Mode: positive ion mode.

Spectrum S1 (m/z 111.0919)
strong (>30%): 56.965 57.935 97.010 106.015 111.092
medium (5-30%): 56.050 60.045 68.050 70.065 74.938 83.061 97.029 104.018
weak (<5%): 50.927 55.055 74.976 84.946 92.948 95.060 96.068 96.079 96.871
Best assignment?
Tentative composition C6H11N2+. This spectrum alone may not be enough to confirm it. Some main peaks are unassigned, so the spectrum may be mixed. RT = 11.8 min

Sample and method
Acquired on: Orbitrap Fusion Lumos
Preparation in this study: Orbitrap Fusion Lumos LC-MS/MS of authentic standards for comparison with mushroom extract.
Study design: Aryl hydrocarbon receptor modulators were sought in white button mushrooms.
Material: 6-methylisoquinoline
Run type: standard
Data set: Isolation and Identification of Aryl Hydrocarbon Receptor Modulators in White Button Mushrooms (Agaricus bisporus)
